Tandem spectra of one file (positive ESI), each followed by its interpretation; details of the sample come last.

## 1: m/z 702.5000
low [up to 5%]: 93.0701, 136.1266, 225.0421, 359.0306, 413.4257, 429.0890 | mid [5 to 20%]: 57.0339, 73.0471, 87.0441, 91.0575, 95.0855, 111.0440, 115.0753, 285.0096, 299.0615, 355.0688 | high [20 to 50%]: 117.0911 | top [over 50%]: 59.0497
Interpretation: Fragments with one fitting formula: 117.0911 C6H13O2+, 115.0753 C6H11O2+, 111.0440 C6H7O2+, 95.0855 C7H11+, 87.0441 C4H7O2+, 59.0497 C3H7O+, 57.0339 C3H5O+. RT 565 s.

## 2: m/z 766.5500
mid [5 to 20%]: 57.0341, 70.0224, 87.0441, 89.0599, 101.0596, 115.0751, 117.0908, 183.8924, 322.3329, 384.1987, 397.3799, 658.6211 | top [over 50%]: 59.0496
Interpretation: Fragments with one fitting formula: 117.0908 C6H13O2+, 115.0751 C6H11O2+, 101.0596 C5H9O2+, 89.0599 C4H9O2+, 87.0441 C4H7O2+, 59.0496 C3H7O+, 57.0341 C3H5O+. RT 569 s.

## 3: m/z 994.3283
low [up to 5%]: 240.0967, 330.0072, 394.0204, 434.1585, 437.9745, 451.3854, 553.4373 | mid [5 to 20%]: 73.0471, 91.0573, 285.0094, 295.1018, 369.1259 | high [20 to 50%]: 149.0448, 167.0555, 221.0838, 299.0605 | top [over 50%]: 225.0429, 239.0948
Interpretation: Likely siloxane background ion. RT 604 s.

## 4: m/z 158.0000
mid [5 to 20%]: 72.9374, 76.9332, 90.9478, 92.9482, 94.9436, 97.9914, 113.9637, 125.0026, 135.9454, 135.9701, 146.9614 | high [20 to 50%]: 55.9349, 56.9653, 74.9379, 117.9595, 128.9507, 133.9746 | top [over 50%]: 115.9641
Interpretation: Likely inorganic or metal-containing ion. RT 727 s.

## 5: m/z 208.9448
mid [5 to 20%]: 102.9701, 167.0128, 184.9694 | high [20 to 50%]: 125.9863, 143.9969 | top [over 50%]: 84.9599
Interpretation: Likely inorganic or metal-containing ion. RT 743 s.

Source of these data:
Organism or sample type: Mus musculus
Acquired on: Q Exactive
Study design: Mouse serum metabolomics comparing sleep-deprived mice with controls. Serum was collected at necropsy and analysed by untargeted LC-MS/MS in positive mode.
Treatment: control (no sleep deprivation)
Method: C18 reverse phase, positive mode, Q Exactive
Health: healthy
Extract: methanol-water (4:1)
Strain: C57BL/6N
Material: serum
Title: ONR Primary - plasma
